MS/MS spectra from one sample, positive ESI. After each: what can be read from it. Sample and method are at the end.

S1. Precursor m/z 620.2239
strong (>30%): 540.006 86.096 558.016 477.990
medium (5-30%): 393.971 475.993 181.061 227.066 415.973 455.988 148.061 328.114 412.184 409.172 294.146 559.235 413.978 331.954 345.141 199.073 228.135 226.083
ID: Low-mass fragments fit 86.096 C5H12N+. Retention time: 2.9 min.

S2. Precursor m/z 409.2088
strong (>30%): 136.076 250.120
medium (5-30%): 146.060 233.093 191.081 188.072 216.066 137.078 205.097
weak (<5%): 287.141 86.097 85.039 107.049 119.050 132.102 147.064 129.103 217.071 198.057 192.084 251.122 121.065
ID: Tentatively Asn-Tyr-Ile, CCC(C)C(NC(=O)C(Cc1ccc(O)cc1)NC(=O)C(N)CC(N)=O)C(=O)O or a related isomer (C19H28N4O6, [M+H]+). Class: Polypeptides. Retention time: 2.9 min.
Candidates for C19H28N4O6 [M+H]+, with the chance of each: Asn-Tyr-Leu, CC(C)CC(NC(=O)C(Cc1ccc(O)cc1)NC(=O)C(N)CC(N)=O)C(=O)O (0.07); Asn-Tyr-Ile, CCC(C)C(NC(=O)C(Cc1ccc(O)cc1)NC(=O)C(N)CC(N)=O)C(=O)O (0.04); something else (0.89)
Peaks: m/z 287.141 C16H19N2O3+; m/z 250.120 C12H16N3O3+; m/z 233.093 C12H13N2O3+; m/z 216.066 C12H10NO3+; m/z 205.097 C11H13N2O2+; m/z 191.081 C10H11N2O2+; m/z 188.072 C11H10NO2+; m/z 146.060 C9H8NO+; m/z 136.076 C8H10NO+; m/z 86.097 C5H12N+

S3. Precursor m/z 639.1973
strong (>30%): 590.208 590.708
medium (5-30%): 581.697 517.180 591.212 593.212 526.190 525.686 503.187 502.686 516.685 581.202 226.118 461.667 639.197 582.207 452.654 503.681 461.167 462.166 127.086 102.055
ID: Low-mass fragments fit 102.055 C4H8NO2+. Retention time: 2.9 min.

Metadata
Species: Homo sapiens
Mass spectrometer: maXis
Study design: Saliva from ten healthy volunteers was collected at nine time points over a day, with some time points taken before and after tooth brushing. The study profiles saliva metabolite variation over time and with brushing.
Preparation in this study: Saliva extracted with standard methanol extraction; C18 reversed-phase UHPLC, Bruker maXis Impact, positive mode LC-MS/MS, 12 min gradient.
Treatment: after tooth brushing
Extract: methanol
Material: saliva
Time: time point 9
Method: Vials
Study: SEED - Saliva Metabolomics
